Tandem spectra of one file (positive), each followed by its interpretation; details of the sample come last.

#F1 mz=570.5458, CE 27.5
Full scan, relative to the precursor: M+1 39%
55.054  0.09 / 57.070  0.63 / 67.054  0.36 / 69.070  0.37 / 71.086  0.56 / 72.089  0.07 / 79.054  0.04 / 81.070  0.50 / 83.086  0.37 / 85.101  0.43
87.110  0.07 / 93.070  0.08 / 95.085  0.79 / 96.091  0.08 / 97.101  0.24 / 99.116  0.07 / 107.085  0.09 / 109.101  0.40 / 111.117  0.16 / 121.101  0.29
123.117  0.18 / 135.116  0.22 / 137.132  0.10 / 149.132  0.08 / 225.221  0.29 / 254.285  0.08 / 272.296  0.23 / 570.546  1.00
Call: Ranked ion formulas (unconfirmed): C35H72NO4+ 0.68. Under C35H72NO4+: assigned ions: 225.221 C15H29O+, 149.132 C11H17+, 137.132 C10H17+, 135.116 C10H15+, 123.117 C9H15+, 121.101 C9H13+, 111.117 C8H15+, 109.101 C8H13+, 107.085 C8H11+, 99.116 C7H15+, 97.101 C7H13+, 95.085 C7H11+, 93.070 C7H9+, 85.101 C6H13+, 83.086 C6H11+, 81.070 C6H9+, 79.054 C6H7+, 71.086 C5H11+, 69.070 C5H9+, 67.054 C5H7+, 57.070 C4H9+, 55.054 C4H7+. Retention 15.4 min.

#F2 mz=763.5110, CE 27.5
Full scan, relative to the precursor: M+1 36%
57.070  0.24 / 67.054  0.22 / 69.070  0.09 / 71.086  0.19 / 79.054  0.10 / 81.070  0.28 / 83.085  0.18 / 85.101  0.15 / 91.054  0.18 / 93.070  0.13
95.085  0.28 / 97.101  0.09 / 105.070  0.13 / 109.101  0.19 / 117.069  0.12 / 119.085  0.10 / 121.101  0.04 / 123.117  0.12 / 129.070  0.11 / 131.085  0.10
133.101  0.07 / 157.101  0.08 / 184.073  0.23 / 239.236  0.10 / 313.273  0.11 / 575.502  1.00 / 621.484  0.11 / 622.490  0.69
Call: Tentative composition C43H73NO8P+. Class: Glycerophospholipids. The selected precursor is its M+1 isotope peak. Retention 15.4 min.

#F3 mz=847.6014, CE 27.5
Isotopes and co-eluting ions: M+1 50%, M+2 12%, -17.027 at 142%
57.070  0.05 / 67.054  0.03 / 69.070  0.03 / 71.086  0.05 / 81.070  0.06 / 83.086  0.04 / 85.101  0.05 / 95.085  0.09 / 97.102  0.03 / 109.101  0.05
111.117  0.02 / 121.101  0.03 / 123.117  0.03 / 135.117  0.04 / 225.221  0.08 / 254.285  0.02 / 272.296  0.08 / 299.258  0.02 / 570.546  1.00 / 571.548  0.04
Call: Fragments with one fitting formula: 109.101 C8H13+, 95.085 C7H11+, 81.070 C6H9+, 71.086 C5H11+, 57.070 C4H9+. Retention 15.4 min.

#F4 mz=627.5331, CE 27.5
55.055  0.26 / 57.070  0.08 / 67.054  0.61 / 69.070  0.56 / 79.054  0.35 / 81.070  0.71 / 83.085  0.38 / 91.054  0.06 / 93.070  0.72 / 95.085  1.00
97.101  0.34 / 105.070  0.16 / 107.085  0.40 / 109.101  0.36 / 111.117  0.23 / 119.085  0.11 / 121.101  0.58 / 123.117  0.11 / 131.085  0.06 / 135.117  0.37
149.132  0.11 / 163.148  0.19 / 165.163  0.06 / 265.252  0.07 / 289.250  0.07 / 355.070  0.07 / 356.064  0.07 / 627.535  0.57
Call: C41H71O4+; most likely C41H72O5 as [M+H-H2O]+. No structure assigned. Class: Glycerolipids. Retention 15.5 min.
Peak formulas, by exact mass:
55.055 = C4H7+
57.070 = C4H9+
67.054 = C5H7+
69.070 = C5H9+
79.054 = C6H7+
81.070 = C6H9+
83.085 = C6H11+
91.054 = C7H7+
93.070 = C7H9+
95.085 = C7H11+
97.101 = C7H13+
105.070 = C8H9+
107.085 = C8H11+
109.101 = C8H13+
111.117 = C8H15+
119.085 = C9H11+
121.101 = C9H13+
123.117 = C9H15+
131.085 = C10H11+
135.117 = C10H15+
149.132 = C11H17+
163.148 = C12H19+
165.163 = C12H21+
265.252 = C18H33O+
627.535 = precursor

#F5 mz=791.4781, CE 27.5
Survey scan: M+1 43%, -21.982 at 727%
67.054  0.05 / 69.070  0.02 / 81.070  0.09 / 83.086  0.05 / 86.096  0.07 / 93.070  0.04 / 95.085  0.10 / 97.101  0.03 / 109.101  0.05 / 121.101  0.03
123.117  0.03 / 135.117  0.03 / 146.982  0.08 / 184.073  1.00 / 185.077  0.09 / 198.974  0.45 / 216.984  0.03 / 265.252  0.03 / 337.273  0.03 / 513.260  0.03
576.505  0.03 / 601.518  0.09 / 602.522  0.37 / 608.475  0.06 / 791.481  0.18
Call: Fragments with one fitting formula: 95.085 C7H11+, 86.096 C5H12N+, 81.070 C6H9+, 67.054 C5H7+. Retention 15.5 min.

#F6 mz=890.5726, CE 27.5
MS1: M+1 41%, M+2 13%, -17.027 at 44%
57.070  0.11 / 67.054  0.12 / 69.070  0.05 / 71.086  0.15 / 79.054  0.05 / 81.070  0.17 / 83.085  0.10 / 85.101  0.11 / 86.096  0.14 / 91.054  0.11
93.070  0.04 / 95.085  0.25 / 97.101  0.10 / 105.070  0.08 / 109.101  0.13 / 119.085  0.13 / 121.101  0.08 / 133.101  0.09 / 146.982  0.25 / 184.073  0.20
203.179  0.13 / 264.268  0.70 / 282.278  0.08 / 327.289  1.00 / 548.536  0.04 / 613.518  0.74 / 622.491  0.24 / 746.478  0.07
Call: The ion is C46H85NO13P+. Class: Glycerophospholipids. A better scan would help confirm this. Retention 15.5 min.
Peak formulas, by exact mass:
57.070 = C4H9+
67.054 = C5H7+
69.070 = C5H9+
71.086 = C5H11+
79.054 = C6H7+
81.070 = C6H9+
83.085 = C6H11+
85.101 = C6H13+
91.054 = C7H7+
93.070 = C7H9+
95.085 = C7H11+
97.101 = C7H13+
105.070 = C8H9+
109.101 = C8H13+
119.085 = C9H11+
121.101 = C9H13+
133.101 = C10H13+
203.179 = C15H23+
264.268 = C18H34N+
282.278 = C18H36NO+
327.289 = C20H39O3+
613.518 = C40H69O4+
746.478 = C35H73NO13P+

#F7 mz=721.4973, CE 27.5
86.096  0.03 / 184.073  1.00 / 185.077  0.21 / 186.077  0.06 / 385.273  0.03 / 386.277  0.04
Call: Tentative composition C41H71NO7P+. The selected precursor is its M+1 isotope peak. The spectrum may be mixed. Retention 15.5 min.

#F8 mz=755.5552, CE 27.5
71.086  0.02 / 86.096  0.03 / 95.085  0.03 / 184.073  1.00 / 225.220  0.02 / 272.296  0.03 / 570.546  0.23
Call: No annotation. Retention 15.6 min.

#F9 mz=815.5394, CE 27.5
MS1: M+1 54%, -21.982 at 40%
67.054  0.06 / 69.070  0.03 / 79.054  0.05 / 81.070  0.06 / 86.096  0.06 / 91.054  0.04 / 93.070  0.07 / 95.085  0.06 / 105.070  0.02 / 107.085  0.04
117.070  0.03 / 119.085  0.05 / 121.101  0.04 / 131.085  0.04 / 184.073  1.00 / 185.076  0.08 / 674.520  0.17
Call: The ion is C47H77NO8P+. Class: Glycerophospholipids. The selected precursor is its M+1 isotope peak. Retention 15.6 min.

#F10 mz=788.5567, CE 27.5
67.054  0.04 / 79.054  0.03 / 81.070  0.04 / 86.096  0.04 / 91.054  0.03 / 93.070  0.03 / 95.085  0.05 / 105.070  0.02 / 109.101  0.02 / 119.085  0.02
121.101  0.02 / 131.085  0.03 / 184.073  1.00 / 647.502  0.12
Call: Tentative composition C46H79NO7P+. The spectrum may be mixed. Retention 15.6 min.
Peak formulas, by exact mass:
81.070 = C6H9+
86.096 = C5H12N+
95.085 = C7H11+

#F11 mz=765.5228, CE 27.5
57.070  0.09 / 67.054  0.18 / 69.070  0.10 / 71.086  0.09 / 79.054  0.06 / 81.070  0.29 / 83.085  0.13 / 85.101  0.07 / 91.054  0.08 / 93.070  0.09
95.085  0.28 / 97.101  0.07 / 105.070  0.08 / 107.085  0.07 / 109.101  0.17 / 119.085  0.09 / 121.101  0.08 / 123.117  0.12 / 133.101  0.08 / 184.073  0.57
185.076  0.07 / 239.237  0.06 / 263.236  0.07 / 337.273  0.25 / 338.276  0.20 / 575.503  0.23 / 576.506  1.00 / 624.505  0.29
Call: Fragments with one fitting formula: 133.101 C10H13+, 123.117 C9H15+, 121.101 C9H13+, 119.085 C9H11+, 109.101 C8H13+, 107.085 C8H11+, 105.070 C8H9+, 97.101 C7H13+, 95.085 C7H11+, 93.070 C7H9+, 91.054 C7H7+, 85.101 C6H13+, 83.085 C6H11+, 81.070 C6H9+, 79.054 C6H7+, 71.086 C5H11+, 69.070 C5H9+, 67.054 C5H7+, 57.070 C4H9+. The spectrum may be mixed. Retention 15.6 min.

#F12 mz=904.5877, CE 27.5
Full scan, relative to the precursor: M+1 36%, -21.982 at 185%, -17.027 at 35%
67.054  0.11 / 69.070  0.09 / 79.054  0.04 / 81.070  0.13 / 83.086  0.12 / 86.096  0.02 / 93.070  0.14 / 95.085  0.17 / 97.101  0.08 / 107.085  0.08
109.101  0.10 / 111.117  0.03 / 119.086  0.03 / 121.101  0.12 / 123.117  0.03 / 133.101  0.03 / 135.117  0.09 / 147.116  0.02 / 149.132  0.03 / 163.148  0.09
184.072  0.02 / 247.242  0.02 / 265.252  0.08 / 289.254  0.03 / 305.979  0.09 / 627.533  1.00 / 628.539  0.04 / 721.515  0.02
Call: Tentative composition C47H87NO13P+. Retention 15.7 min.
Peak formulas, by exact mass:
67.054 = C5H7+
69.070 = C5H9+
81.070 = C6H9+
83.086 = C6H11+
93.070 = C7H9+
95.085 = C7H11+
97.101 = C7H13+
107.085 = C8H11+
109.101 = C8H13+
121.101 = C9H13+
135.117 = C10H15+
163.148 = C12H19+
265.252 = C18H33O+
627.533 = C41H71O4+

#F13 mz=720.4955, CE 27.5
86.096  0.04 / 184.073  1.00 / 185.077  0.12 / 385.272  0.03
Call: Tentative composition C41H71NO7P+. A better scan would help confirm this. The spectrum may be mixed. Retention 15.7 min.

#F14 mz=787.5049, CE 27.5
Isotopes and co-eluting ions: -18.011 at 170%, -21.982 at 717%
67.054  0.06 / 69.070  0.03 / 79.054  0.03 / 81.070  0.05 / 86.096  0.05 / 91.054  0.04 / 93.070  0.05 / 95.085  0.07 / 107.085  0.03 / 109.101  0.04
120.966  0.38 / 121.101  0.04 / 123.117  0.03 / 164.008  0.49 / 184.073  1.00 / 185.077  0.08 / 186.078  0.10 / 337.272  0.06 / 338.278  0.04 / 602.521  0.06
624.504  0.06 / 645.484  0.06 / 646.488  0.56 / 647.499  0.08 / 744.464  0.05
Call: Tentative composition C43H74NNaO8P+. Class: Glycerophospholipids. The selected precursor is its M+1 isotope peak. Retention 15.7 min.

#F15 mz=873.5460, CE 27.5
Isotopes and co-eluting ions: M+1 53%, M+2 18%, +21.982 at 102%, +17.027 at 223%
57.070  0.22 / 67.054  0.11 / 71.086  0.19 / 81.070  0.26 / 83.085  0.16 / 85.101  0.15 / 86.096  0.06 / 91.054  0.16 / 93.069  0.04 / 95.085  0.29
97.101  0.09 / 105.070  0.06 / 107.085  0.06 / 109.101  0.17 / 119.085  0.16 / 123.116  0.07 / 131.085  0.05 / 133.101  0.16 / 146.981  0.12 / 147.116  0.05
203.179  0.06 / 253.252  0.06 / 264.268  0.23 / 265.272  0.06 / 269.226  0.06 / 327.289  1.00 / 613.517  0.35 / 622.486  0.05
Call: Probably PI 37:4, C46H81O13P, as [M+H]+. Retention 15.7 min.
Peak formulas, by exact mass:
57.070 = C4H9+
67.054 = C5H7+
71.086 = C5H11+
81.070 = C6H9+
83.085 = C6H11+
85.101 = C6H13+
91.054 = C7H7+
93.069 = C7H9+
95.085 = C7H11+
97.101 = C7H13+
105.070 = C8H9+
107.085 = C8H11+
109.101 = C8H13+
119.085 = C9H11+
123.116 = C9H15+
131.085 = C10H11+
133.101 = C10H13+
147.116 = C11H15+
203.179 = C15H23+
253.252 = C17H33O+
269.226 = C20H29+
327.289 = C20H39O3+
613.517 = C40H69O4+

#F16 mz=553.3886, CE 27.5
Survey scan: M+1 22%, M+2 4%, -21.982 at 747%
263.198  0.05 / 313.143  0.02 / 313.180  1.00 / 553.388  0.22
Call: [M+Na]+ of C30H58O5S; probably CCCCCCCCCCCCOC(=O)CCSCCC(=O)OCCCCCCC(O)CCCCC or a near isomer. Class: Carboxylic acids and derivatives. Another ion of the same compound would help confirm this. Retention 15.7 min.
Peak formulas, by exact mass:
263.198 = C15H28NaO2+
313.180 = C15H30NaO3S+
553.388 = precursor

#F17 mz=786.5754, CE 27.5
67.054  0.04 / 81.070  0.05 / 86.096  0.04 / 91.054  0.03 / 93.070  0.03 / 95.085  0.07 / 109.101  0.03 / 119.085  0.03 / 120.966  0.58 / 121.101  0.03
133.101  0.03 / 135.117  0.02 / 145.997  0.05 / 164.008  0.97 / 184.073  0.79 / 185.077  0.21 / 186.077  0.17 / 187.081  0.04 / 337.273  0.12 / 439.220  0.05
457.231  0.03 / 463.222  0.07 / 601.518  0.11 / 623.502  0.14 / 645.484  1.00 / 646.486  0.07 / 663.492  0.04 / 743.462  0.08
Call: Fragments with one fitting formula: 95.085 C7H11+, 81.070 C6H9+. The spectrum may be mixed. Retention 15.7 min.

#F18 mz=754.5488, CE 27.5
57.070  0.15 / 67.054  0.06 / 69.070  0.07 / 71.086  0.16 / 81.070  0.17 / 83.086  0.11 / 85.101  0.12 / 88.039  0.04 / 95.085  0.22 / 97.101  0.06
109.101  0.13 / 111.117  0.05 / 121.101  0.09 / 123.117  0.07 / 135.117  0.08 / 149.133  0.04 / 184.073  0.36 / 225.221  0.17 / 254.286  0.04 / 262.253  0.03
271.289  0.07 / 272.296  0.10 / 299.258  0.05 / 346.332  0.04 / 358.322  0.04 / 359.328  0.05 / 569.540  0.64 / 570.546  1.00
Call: Fragments with one fitting formula: 135.117 C10H15+, 123.117 C9H15+, 121.101 C9H13+, 109.101 C8H13+, 97.101 C7H13+, 95.085 C7H11+, 85.101 C6H13+, 83.086 C6H11+, 81.070 C6H9+, 71.086 C5H11+, 69.070 C5H9+, 67.054 C5H7+, 57.070 C4H9+. Retention 15.7 min.

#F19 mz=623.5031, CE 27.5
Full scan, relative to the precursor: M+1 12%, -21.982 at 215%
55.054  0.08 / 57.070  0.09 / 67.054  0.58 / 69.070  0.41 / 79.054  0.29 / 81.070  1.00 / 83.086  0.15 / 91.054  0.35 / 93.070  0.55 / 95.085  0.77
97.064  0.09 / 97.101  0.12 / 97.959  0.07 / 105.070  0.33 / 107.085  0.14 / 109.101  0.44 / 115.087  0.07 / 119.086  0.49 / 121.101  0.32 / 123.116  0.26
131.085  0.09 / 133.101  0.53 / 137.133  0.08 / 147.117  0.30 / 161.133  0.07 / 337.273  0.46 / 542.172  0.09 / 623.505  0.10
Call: Tentative composition C41H67O4+. Retention 15.7 min.
Peak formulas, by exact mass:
55.054 = C4H7+
57.070 = C4H9+
67.054 = C5H7+
69.070 = C5H9+
79.054 = C6H7+
81.070 = C6H9+
83.086 = C6H11+
91.054 = C7H7+
93.070 = C7H9+
95.085 = C7H11+
97.064 = C6H9O+
97.101 = C7H13+
105.070 = C8H9+
107.085 = C8H11+
109.101 = C8H13+
119.086 = C9H11+
121.101 = C9H13+
123.116 = C9H15+
131.085 = C10H11+
133.101 = C10H13+
137.133 = C10H17+
147.117 = C11H15+
161.133 = C12H17+
337.273 = C21H37O3+
623.505 = precursor

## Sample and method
Mass spectrometer: Thermo Q Exactive Orbitrap
Run type: pooled QC
Method: positive mode
Sample metadata: genotype: CHCHD10 S55L Het; treatment: High Fat Diet; sample source: Heart; material: Heart
Data set: Effect of high fat diet on heart lipidome in CHCHD10 mutant mice
